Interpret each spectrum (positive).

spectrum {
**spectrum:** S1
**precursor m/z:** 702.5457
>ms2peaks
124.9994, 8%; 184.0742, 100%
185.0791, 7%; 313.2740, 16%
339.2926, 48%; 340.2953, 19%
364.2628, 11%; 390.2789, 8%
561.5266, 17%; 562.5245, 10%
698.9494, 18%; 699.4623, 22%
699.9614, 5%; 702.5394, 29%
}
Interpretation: Composition C39H77NO7P+; not identified further. A better scan would help confirm this. Elutes at 798 s.

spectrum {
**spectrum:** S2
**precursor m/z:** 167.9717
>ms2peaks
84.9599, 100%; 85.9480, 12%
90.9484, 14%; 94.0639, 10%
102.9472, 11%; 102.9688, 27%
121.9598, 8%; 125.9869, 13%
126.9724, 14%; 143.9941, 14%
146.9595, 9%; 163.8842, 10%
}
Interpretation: Likely inorganic or metal-containing ion. Confidence 0.80. Elutes at 898 s.

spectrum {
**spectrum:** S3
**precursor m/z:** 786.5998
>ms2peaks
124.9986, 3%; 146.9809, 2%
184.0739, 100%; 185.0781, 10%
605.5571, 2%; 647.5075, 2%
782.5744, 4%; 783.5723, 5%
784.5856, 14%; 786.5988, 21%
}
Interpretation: Composition C44H85NO8P+; not identified further. Likely class: Glycerophospholipids. A better scan would help confirm this. Confidence 0.96. Elutes at 875 s.
Annotated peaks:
- 184.0739: C5H15NO4P+
- 786.5988: C44H85NO8P+ (precursor)

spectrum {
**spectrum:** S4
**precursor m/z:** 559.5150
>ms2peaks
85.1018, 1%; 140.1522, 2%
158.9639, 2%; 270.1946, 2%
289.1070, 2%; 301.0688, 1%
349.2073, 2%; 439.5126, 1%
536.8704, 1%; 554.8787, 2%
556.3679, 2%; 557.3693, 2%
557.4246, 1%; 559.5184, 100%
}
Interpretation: Ion formula probably C34H68N2NaO2+. Another ion of the same compound would help confirm this. Elutes at 850 s.

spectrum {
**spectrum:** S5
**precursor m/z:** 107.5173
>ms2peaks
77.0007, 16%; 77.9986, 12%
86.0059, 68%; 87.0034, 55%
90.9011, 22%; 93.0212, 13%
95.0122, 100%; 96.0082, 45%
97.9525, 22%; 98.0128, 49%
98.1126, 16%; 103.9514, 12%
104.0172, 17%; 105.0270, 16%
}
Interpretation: No confident formula. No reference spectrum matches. Elutes at 889 s.

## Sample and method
Sample origin: Mus musculus
Acquired on: maXis
Study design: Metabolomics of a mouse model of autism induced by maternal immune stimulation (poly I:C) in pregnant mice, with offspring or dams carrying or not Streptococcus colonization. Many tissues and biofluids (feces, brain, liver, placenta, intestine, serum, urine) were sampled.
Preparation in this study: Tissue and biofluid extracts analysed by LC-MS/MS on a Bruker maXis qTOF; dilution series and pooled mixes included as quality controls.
Treatment: poly I:C, Streptococcus
Material: fetal intestine
Project: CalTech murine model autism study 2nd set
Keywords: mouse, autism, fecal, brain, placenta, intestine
